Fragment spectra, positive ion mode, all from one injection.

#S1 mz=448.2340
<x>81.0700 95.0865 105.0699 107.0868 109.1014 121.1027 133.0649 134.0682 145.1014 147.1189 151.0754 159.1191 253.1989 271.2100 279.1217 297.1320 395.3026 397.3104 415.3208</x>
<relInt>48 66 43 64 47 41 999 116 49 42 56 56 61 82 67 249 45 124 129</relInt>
<label>"C6H9+" "C7H11+" "C8H9+" "" "C8H13+" "" "C9H9O+" "" "C11H13+" "" "C9H11O2+" "" "" "" "C15H19O5+" "C15H21O6+" "" "" ""</label>
Result: Likely formula C24H30O7 ([M+NH4]+, ion C24H34NO7+). A better scan would help confirm this. Confidence 0.80. Retention time: 280 s.

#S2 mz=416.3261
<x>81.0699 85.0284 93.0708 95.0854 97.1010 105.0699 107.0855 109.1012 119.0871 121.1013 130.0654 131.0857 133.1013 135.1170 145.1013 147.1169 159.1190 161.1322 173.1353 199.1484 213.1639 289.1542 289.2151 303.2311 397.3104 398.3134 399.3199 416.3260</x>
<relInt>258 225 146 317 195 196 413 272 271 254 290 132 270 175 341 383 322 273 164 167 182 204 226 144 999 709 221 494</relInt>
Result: Ion formula C27H43O3+; adduct and structure open. What was isolated is the M+1 isotope of that ion. Confidence 0.96. Retention time: 279 s.

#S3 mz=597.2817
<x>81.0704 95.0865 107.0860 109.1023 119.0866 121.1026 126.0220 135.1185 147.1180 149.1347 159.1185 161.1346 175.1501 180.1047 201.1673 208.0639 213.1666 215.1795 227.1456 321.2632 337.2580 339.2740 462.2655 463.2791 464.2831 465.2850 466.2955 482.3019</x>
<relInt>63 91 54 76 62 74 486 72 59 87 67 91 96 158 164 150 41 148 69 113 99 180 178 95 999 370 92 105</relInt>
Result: Fragments with one fitting formula: 119.0866 C9H11+, 107.0860 C8H11+, 95.0865 C7H11+, 81.0704 C6H9+. No formula scored well. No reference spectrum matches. Retention time: 280 s.

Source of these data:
Organism: Mus musculus
MS platform: Q-Exactive
Preparation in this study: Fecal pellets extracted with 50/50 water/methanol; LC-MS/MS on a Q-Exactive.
Sample metadata: time: collection 17; latitude and longitude as deposited: 32.84 N, 117.26 W; material: feces; setting: In chamber; medium: high-fat diet; genotype: LDLR knockout; dose: 8 weeks; treatment: intermittent hypoxia (IHH); extract: 50/50 water/methanol; cage: 2
Study: Mouse Fecal Metabolites
